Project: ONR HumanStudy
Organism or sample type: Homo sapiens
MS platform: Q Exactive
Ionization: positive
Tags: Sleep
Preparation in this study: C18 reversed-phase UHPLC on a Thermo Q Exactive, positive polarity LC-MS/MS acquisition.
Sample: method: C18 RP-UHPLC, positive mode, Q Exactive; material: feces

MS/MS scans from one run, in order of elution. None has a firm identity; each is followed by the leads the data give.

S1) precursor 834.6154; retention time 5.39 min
57.0703 36.5 "C4H9+"
71.0857 38.8 "C5H11+"
73.0649 9.2 "C4H9O+"
85.1011 26.8 "C6H13+"
87.0440 16.0 "C4H7O2+"
89.0596 100.0 "C4H9O2+"
117.0909 10.0 "C6H13O2+"
133.0859 61.9 "C6H13O3+"
177.1120 18.5 "C8H17O4+"
447.3466 7.7 "C28H47O4+"
Interpretation: Ion C41H88NO15+, likely [M+NH4]+ of C41H84O15; structure open. Class: Organooxygen compounds. Estimated probability 0.83.
Chance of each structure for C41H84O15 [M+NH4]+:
- CCCCCCCCCCCCCOCCOCCOCCOCCOCCOCCOCCOCCOCCOCCOCCOCCOCCOCCO (0.28)
- CC(C)CCCCCCCCCCOCCOCCOCCOCCOCCOCCOCCOCCOCCOCCOCCOCCOCCOCCO (0.06)
- none of these (0.66)

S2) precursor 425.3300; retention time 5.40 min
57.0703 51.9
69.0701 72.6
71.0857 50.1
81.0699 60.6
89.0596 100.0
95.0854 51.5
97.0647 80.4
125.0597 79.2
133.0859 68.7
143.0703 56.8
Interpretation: By mass alone: 95.0854 C7H11+, 89.0596 C4H9O2+, 81.0699 C6H9+, 71.0857 C5H11+, 69.0701 C5H9+, 57.0703 C4H9+. Formula: undetermined. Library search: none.

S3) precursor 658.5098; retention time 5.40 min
57.0703 39.4 "C4H9+"
71.0857 39.7 "C5H11+"
73.0649 6.5 "C4H9O+"
85.1011 29.4 "C6H13+"
87.0440 8.6 "C4H7O2+"
89.0596 100.0 "C4H9O2+"
99.1167 5.2 "C7H15+"
117.0909 8.4 "C6H13O2+"
133.0859 65.0 "C6H13O3+"
177.1120 18.1 "C8H17O4+"
Interpretation: Tentatively C13-Alcohol-10-ethoxylate, CCCCCCCCCCCCCOCCOCCOCCOCCOCCOCCOCCOCCOCCOCCO or a related isomer (C33H68O11, [M+NH4]+). Class: Organooxygen compounds. Estimated probability 0.53.
Chance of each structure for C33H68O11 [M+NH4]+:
- C13-Alcohol-10-ethoxylate, CCCCCCCCCCCCCOCCOCCOCCOCCOCCOCCOCCOCCOCCOCCO (0.38)
- CC(C)CCCCCCCCCCOCCOCCOCCOCCOCCOCCOCCOCCOCCOCCO (0.04)
- none of these (0.58)

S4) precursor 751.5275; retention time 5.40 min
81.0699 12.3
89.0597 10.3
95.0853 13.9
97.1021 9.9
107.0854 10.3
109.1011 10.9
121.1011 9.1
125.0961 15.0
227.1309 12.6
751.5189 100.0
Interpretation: By mass alone: 109.1011 C8H13+, 107.0854 C8H11+, 97.1021 C7H13+, 95.0853 C7H11+, 89.0597 C4H9O2+, 81.0699 C6H9+. Formula: undetermined. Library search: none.

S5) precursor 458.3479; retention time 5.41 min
69.0700 43.7 "C5H9+"
81.0698 42.0 "C6H9+"
83.0855 43.4 "C6H11+"
95.0853 43.5 "C7H11+"
97.0647 33.0 "C6H9O+"
97.1010 47.3 "C7H13+"
109.1011 32.6 "C8H13+"
125.0596 38.3 "C7H9O2+"
299.2567 100.0 "C18H35O3+"
423.3098 49.0 "C25H43O5+ (H2O + NH3 lost)"
Interpretation: Ion C25H48NO6+, likely [M+NH4]+ of C25H44O6; structure open. Estimated probability 0.77.

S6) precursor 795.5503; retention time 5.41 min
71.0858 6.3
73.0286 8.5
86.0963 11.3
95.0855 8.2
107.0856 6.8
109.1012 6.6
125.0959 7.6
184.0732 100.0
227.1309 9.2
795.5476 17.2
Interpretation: By mass alone: 109.1012 C8H13+, 107.0856 C8H11+, 95.0855 C7H11+, 86.0963 C5H12N+, 73.0286 C3H5O2+, 71.0858 C5H11+. Formula: undetermined. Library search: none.

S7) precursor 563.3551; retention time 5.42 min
81.0706 4.0 "C6H9+"
89.0596 4.2
95.0854 3.6 "C7H11+"
97.1010 3.6 "C7H13+"
125.0961 5.7
189.1118 3.8 "C9H17O4+"
227.1272 5.8
319.2231 10.3 "C18H32NaO3+"
375.2499 3.7
563.3541 100.0 "C30H52NaO8+ precursor"
Interpretation: Ion C30H52NaO8+, likely [M+Na]+ of C30H52O8; structure open. This ion alone may not settle the call. Estimated probability 0.79.

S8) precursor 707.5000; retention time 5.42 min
73.0286 16.0 "C3H5O2+"
81.0699 12.4 "C6H9+"
95.0853 16.9 "C7H11+"
97.1010 21.2 "C7H13+"
107.0854 17.0 "C8H11+"
109.1012 12.9 "C8H13+"
125.0959 27.3
189.1118 16.3 "C9H17O4+"
227.1272 23.6 "C12H19O4+"
707.4989 100.0 "C41H72O7P+ precursor"
Interpretation: Tentative composition C41H72O7P+. This ion alone may not settle the call. Estimated probability 0.55.

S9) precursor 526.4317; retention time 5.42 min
57.0702 41.3 "C4H9+"
69.0701 5.3 "C5H9+"
71.0857 44.9 "C5H11+"
85.1011 30.1 "C6H13+"
89.0596 100.0
99.1167 5.2 "C7H15+"
133.0859 64.9
177.1119 18.7
327.2004 12.4 "C14H31O8+"
509.4048 10.1 "C27H57O8+ (NH3 lost)"
Interpretation: Tentatively CCCCCCCCCCCCCOCCOCCOCCOCCOCCOCCOCCO or a related isomer (C27H56O8, [M+NH4]+). Class: Organooxygen compounds. Estimated probability 0.68.
Chance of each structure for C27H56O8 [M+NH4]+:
- CCCCCCCCCCCCCOCCOCCOCCOCCOCCOCCOCCO (0.68)
- CC(C)CCCCCCCCCCOCCOCCOCCOCCOCCOCCOCCO (0.04)
- none of these (0.28)

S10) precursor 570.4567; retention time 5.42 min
57.0702 41.9 "C4H9+"
69.0700 5.4 "C5H9+"
71.0857 42.7 "C5H11+"
85.1011 29.0 "C6H13+"
89.0596 100.0 "C4H9O2+"
117.0909 5.6 "C6H13O2+"
133.0858 61.4 "C6H13O3+"
177.1120 20.7 "C8H17O4+"
371.2270 7.2 "C16H35O9+"
553.4312 6.4 "C29H61O9+ (NH3 lost)"
Interpretation: Tentatively CCCCCCCCCCCCCOCCOCCOCCOCCOCCOCCOCCOCCO or a related isomer (C29H60O9, [M+NH4]+). Class: Organooxygen compounds. Estimated probability 0.52.
Chance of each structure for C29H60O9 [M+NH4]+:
- CCCCCCCCCCCCCOCCOCCOCCOCCOCCOCCOCCOCCO (0.41)
- CC(C)CCCCCCCCCCOCCOCCOCCOCCOCCOCCOCCOCCO (0.10)
- none of these (0.49)

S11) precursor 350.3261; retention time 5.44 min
57.0702 66.0 "C4H9+"
71.0857 70.7 "C5H11+"
85.1011 48.4 "C6H13+"
89.0596 81.6
99.1166 5.9 "C7H15+"
107.0701 5.7 "C4H11O3+"
133.0858 24.8
151.0963 100.0 "C6H15O4+"
152.0997 8.1
333.3000 21.6 "C19H41O4+ (NH3 lost)"
Interpretation: Tentatively 2-[2-(2-tridecoxyethoxy)ethoxy]ethanol, CCCCCCCCCCCCCOCCOCCOCCO or a related isomer (C19H40O4, [M+NH4]+). Class: Organooxygen compounds. Estimated probability 0.58.
Chance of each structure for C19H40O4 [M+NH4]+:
- 2-[2-(2-tridecoxyethoxy)ethoxy]ethanol, CCCCCCCCCCCCCOCCOCCOCCO (0.58)
- 2-[2-[2-(11-methyldodecoxy)ethoxy]ethoxy]ethanol, CC(C)CCCCCCCCCCOCCOCCOCCO (0.07)
- none of these (0.35)

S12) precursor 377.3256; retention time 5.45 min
57.0703 58.9 "C4H9+"
69.0700 5.3 "C5H9+"
71.0857 64.6 "C5H11+"
85.1011 42.0 "C6H13+"
89.0596 100.0
107.0701 7.2 "C4H11O3+"
133.0859 42.8
151.0984 6.5
177.1119 7.6
195.1227 39.9 "C8H19O5+"
Interpretation: Tentatively 2-[2-[2-(2-tridecoxyethoxy)ethoxy]ethoxy]ethanol, CCCCCCCCCCCCCOCCOCCOCCOCCO or a related isomer (C21H44O5, [M+H]+). Class: Organooxygen compounds. Estimated probability 0.58.
Chance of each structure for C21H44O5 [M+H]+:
- 2-[2-[2-(2-tridecoxyethoxy)ethoxy]ethoxy]ethanol, CCCCCCCCCCCCCOCCOCCOCCOCCO (0.58)
- none of these (0.42)

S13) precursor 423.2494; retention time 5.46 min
57.0702 17.9 "C4H9+"
71.0857 16.1 "C5H11+"
81.0699 15.8 "C6H9+"
89.0596 21.1 "C4H9O2+"
95.0853 14.0 "C7H11+"
97.0646 13.6 "C6H9O+"
125.0597 13.9 "C7H9O2+"
152.9945 18.2 "C3H6O5P+"
162.9787 20.4 "C4H4O5P+"
180.9894 100.0 "C4H6O6P+"
Interpretation: Tentatively dibutyl 2-dibutoxyphosphorylbutanedioate, CCCCOC(=O)CC(C(=O)OCCCC)P(=O)(OCCCC)OCCCC or a related isomer (C20H39O7P, [M+H]+). Estimated probability 0.51.
Chance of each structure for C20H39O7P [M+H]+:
- dibutyl 2-dibutoxyphosphorylbutanedioate, CCCCOC(=O)CC(C(=O)OCCCC)P(=O)(OCCCC)OCCCC (0.38)
- (1,4-dioctoxy-1,4-dioxobutan-2-yl)phosphonic acid, CCCCCCCCOC(=O)CC(C(=O)OCCCCCCCC)P(=O)(O)O (0.11)
- 2-dioctoxyphosphorylbutanedioic acid, CCCCCCCCOP(=O)(OCCCCCCCC)C(CC(=O)O)C(=O)O (0.03)
- none of these (0.48)

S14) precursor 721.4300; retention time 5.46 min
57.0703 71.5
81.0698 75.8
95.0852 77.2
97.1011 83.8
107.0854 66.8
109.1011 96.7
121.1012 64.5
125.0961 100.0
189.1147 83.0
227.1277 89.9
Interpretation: By mass alone: 109.1011 C8H13+, 107.0854 C8H11+, 97.1011 C7H13+, 81.0698 C6H9+, 57.0703 C4H9+. Formula: undetermined. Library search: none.

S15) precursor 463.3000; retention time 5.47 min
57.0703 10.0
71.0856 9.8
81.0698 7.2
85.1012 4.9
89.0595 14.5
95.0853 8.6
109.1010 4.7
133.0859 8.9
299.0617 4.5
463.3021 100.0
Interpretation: By mass alone: 109.1010 C8H13+, 95.0853 C7H11+, 89.0595 C4H9O2+, 85.1012 C6H13+, 81.0698 C6H9+, 71.0856 C5H11+, 57.0703 C4H9+. Formula: undetermined. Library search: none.

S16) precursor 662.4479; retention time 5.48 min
57.0702 19.0 "C4H9+"
71.0857 31.3 "C5H11+"
73.0285 100.0 "C3H5O2+"
85.1011 14.4 "C6H13+"
89.0596 35.2 "C4H9O2+"
121.0647 15.5 "C8H9O+"
125.0962 13.4
133.0860 21.2 "C6H13O3+"
247.2048 12.6 "C17H27O+"
291.2305 18.0 "C19H31O2+"
Interpretation: Ion C34H64NO11+, likely [M+NH4]+ of C34H60O11; structure open. Estimated probability 0.80.

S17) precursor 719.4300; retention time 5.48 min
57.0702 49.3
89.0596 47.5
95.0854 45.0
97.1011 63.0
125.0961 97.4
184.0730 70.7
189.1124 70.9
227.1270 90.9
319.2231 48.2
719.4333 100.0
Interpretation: By mass alone: 97.1011 C7H13+, 95.0854 C7H11+, 89.0596 C4H9O2+, 57.0702 C4H9+. Formula: undetermined. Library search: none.

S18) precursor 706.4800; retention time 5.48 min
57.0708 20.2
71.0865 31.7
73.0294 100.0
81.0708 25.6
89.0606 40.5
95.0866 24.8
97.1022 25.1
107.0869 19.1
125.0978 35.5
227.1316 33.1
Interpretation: By mass alone: 107.0869 C8H11+, 97.1022 C7H13+, 95.0866 C7H11+, 89.0606 C4H9O2+, 81.0708 C6H9+, 73.0294 C3H5O2+, 71.0865 C5H11+, 57.0708 C4H9+. Formula: undetermined. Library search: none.

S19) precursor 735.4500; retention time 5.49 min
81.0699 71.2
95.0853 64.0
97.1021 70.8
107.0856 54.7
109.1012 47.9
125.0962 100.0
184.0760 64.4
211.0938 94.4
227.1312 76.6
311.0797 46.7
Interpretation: By mass alone: 109.1012 C8H13+, 107.0856 C8H11+, 97.1021 C7H13+, 95.0853 C7H11+, 81.0699 C6H9+. Formula: undetermined. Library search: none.

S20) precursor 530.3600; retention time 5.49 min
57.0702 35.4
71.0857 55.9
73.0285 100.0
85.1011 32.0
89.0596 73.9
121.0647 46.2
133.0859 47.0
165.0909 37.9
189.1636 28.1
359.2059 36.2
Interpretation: By mass alone: 89.0596 C4H9O2+, 85.1011 C6H13+, 73.0285 C3H5O2+, 71.0857 C5H11+, 57.0702 C4H9+. Formula: undetermined. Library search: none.

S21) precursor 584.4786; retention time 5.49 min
57.0702 40.4 "C4H9+"
71.0857 49.5 "C5H11+"
81.0699 9.2 "C6H9+"
83.0855 7.7 "C6H11+"
85.1011 32.7 "C6H13+"
89.0596 100.0 "C4H9O2+"
95.0853 7.7 "C7H11+"
133.0859 60.9 "C6H13O3+"
177.1121 20.2 "C8H17O4+"
447.3462 9.2
Interpretation: Tentatively CCCCCCCCCCCCCCOCCOCCOCCOCCOCCOCCOCCOCCO or a related isomer (C30H62O9, [M+NH4]+). Class: Organooxygen compounds. Estimated probability 0.57.
Chance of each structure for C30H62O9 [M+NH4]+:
- CCCCCCCCCCCCCCOCCOCCOCCOCCOCCOCCOCCOCCO (0.57)
- none of these (0.43)

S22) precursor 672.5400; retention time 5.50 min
57.0703 39.9 "C4H9+"
71.0857 42.6 "C5H11+"
83.0855 15.2 "C6H11+"
85.1011 32.5 "C6H13+"
89.0596 100.0
97.1010 16.0 "C7H13+"
125.0962 17.9
133.0859 68.4
177.1121 18.5
227.1274 17.8 "C12H19O4+"
Interpretation: Tentatively CCCCCCCCCCCCCCCCCCc1ccc(OCCOCCOCCOCCOCCOCCOCCO)cc1 or a related isomer (C38H70O8, [M+NH4]+). Estimated probability 0.52.
Chance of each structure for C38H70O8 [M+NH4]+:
- CCCCCCCCCCCCCCCCCCc1ccc(OCCOCCOCCOCCOCCOCCOCCO)cc1 (0.26)
- CCCCCCCCCOCCOCCOCCOCCOCCOCCOCCOc1ccc(CCCCCCCCC)cc1 (in silico) (0.05)
- none of these (0.69)

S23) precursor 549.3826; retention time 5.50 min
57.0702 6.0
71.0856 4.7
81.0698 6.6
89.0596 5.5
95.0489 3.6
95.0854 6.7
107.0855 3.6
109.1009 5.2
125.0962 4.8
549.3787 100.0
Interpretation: By mass alone: 109.1009 C8H13+, 107.0855 C8H11+, 95.0854 C7H11+, 89.0596 C4H9O2+, 81.0698 C6H9+, 71.0856 C5H11+, 57.0702 C4H9+. Formula candidates: C32H53O7+ (100% of fragment height). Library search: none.

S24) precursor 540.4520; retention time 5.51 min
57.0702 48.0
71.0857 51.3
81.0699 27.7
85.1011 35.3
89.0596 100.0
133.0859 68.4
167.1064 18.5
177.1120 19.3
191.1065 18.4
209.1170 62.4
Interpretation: By mass alone: 89.0596 C4H9O2+, 85.1011 C6H13+, 81.0699 C6H9+, 71.0857 C5H11+, 57.0702 C4H9+. Formula: undetermined. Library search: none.

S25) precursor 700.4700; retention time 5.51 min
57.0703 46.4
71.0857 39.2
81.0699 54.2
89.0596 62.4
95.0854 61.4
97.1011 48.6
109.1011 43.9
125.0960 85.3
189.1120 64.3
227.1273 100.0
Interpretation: By mass alone: 109.1011 C8H13+, 97.1011 C7H13+, 95.0854 C7H11+, 89.0596 C4H9O2+, 81.0699 C6H9+, 71.0857 C5H11+, 57.0703 C4H9+. Formula: undetermined. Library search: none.

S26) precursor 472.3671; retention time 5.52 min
69.0701 65.8 "C5H9+"
81.0699 53.6 "C6H9+"
83.0855 40.1 "C6H11+"
95.0854 55.1 "C7H11+"
97.0647 82.3 "C6H9O+"
97.1010 43.5 "C7H13+"
109.1011 36.1 "C8H13+"
125.0597 100.0 "C7H9O2+"
143.0702 73.8 "C7H11O3+"
293.2828 29.9 "C20H37O+"
Interpretation: Ion C26H50NO6+, likely [M+NH4]+ of C26H46O6; structure open. A better scan would help confirm this. Estimated probability 0.82.

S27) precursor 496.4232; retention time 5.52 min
57.0703 51.0 "C4H9+"
71.0857 52.8 "C5H11+"
81.0699 15.7 "C6H9+"
85.1011 42.0 "C6H13+"
89.0596 100.0
99.0439 23.3 "C5H7O2+"
133.0859 65.8
177.1119 19.4
283.1741 26.7 "C12H27O7+"
479.3944 16.4 "C26H55O7+ (NH3 lost)"
Interpretation: Tentatively 3,6,9,12,15,18-Hexaoxadotriacontan-1-ol, CCCCCCCCCCCCCCOCCOCCOCCOCCOCCOCCO or a related isomer (C26H54O7, [M+NH4]+). Class: Organooxygen compounds. Estimated probability 0.63.
Chance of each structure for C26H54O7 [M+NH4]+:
- 3,6,9,12,15,18-Hexaoxadotriacontan-1-ol, CCCCCCCCCCCCCCOCCOCCOCCOCCOCCOCCO (0.63)
- none of these (0.37)

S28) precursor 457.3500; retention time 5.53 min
69.0701 14.8 "C5H9+"
81.0699 26.1 "C6H9+"
83.0855 17.6 "C6H11+"
95.0854 26.3 "C7H11+"
97.1011 14.7 "C7H13+"
109.1011 19.6 "C8H13+"
245.2258 16.3 "C18H29+"
263.2361 32.0 "C18H31O+"
423.3101 15.8 "C25H43O5+ (CH6O lost)"
457.3499 100.0 "C26H49O6+ precursor"
Interpretation: Tentative composition C26H49O6+. This ion alone may not settle the call. Estimated probability 0.75.

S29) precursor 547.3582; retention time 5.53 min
57.0703 3.8 "C4H9+"
59.0495 5.1 "C3H7O+"
71.0857 3.9 "C5H11+"
81.0700 6.2 "C6H9+"
83.0855 4.0 "C6H11+"
95.0854 8.0 "C7H11+"
107.0853 4.2 "C8H11+"
109.1010 5.4 "C8H13+"
249.1095 4.7 "C12H18NaO4+"
547.3607 100.0 "C30H52NaO7+ precursor"
Interpretation: Ion C30H52NaO7+, likely [M+Na]+ of C30H52O7; structure open. Estimated probability 0.74.

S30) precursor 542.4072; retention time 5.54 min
81.0699 45.6 "C6H9+"
95.0854 18.8 "C7H11+"
109.1011 15.8 "C8H13+"
149.0961 21.3 "C10H13O+"
163.1114 15.5 "C11H15O+"
167.1065 32.4 "C10H15O2+"
191.1066 31.6 "C12H15O2+"
209.1171 100.0 "C12H17O3+"
227.1275 18.6 "C12H19O4+"
507.3679 30.5 "C30H51O6+ (H2O + NH3 lost)"
Interpretation: Tentative composition C30H56NO7+. This spectrum alone may not be enough to confirm it. Estimated probability 0.60.
Chance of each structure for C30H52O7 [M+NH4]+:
- C=C(C)C(=O)OCCOCCOCCOCCOC(=O)CCCCCCCC=CCC=CCCCCC (in silico) (0.11)
- none of these (0.89)
